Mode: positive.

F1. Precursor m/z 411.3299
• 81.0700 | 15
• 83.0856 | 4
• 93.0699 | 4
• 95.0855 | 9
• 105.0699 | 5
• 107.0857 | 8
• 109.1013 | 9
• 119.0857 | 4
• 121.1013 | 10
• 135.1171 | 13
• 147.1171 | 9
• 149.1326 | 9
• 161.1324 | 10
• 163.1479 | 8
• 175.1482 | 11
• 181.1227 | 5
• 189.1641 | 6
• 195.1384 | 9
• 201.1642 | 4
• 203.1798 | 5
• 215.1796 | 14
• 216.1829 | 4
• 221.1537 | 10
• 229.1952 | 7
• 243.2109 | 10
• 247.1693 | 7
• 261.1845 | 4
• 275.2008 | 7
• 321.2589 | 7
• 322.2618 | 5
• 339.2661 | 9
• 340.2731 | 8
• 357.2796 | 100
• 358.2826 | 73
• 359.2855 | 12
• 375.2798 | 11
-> Likely Deoxycholic acid, CC(CCC(=O)O)C1CCC2C3CCC4CC(O)CCC4(C)C3CC(O)C12C or a close isomer (C24H40O4, [M+NH4]+). Likely class: Steroids and steroid derivatives. The selected precursor is its M+1 isotope peak. Retention 5.0 min.

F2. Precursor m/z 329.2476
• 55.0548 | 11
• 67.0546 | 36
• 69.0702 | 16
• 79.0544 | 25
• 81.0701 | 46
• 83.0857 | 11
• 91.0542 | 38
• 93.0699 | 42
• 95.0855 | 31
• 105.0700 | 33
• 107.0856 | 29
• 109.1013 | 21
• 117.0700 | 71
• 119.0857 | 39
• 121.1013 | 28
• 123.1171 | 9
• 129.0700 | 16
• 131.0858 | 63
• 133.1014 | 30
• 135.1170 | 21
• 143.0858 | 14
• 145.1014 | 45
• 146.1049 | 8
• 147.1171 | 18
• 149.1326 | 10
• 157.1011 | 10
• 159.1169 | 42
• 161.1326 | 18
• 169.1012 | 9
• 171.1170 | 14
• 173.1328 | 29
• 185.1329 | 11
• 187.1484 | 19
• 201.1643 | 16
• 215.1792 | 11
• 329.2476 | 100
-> Likely the lipid FA 22:5;O (C22H34O3, [M+H-H2O]+). Retention 5.5 min.
Fragment ions: 55.0548 C4H7+; 67.0546 C5H7+; 69.0702 C5H9+; 79.0544 C6H7+; 81.0701 C6H9+; 83.0857 C6H11+; 91.0542 C7H7+; 93.0699 C7H9+; 95.0855 C7H11+; 105.0700 C8H9+; 107.0856 C8H11+; 109.1013 C8H13+; 117.0700 C9H9+; 119.0857 C9H11+; 121.1013 C9H13+; 123.1171 C9H15+; 129.0700 C10H9+; 131.0858 C10H11+; 133.1014 C10H13+; 135.1170 C10H15+; 143.0858 C11H11+; 145.1014 C11H13+; 147.1171 C11H15+; 149.1326 C11H17+; 157.1011 C12H13+; 159.1169 C12H15+; 161.1326 C12H17+; 169.1012 C13H13+; 171.1170 C13H15+; 173.1328 C13H17+; 185.1329 C14H17+; 187.1484 C14H19+; 201.1643 C15H21+; 215.1792 C16H23+; 329.2476 C22H33O2+ (precursor)

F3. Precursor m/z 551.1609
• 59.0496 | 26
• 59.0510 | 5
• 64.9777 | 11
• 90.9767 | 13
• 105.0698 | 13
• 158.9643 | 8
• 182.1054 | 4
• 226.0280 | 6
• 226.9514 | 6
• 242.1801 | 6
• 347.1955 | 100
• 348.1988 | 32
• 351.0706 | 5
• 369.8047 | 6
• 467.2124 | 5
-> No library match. No formula scored well. Fragments with one fitting formula: 105.0698 C8H9+, 59.0496 C3H7O+. Retention 6.3 min.

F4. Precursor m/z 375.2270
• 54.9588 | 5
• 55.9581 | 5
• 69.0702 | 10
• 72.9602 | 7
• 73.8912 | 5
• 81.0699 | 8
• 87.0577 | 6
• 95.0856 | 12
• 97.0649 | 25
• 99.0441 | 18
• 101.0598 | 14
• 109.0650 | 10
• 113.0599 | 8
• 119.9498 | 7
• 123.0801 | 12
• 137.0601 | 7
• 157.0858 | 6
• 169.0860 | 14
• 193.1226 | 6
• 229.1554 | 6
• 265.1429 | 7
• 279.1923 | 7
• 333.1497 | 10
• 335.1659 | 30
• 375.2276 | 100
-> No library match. No formula scored well. Fragments with one fitting formula: 157.0858 C8H13O3+, 137.0601 C8H9O2+, 123.0801 C8H11O+, 113.0599 C6H9O2+, 109.0650 C7H9O+, 101.0598 C5H9O2+, 99.0441 C5H7O2+, 97.0649 C6H9O+, 95.0856 C7H11+, 81.0699 C6H9+, 69.0702 C5H9+. Retention 6.7 min.

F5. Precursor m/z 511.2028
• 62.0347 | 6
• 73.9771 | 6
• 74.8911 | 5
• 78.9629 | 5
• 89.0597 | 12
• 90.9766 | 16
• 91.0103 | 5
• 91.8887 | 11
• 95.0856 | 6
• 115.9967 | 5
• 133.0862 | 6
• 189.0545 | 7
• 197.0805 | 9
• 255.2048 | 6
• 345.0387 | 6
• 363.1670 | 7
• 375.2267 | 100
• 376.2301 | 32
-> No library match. No formula scored well. Fragments with one fitting formula: 133.0862 C6H13O3+, 95.0856 C7H11+, 89.0597 C4H9O2+. Retention 6.7 min.

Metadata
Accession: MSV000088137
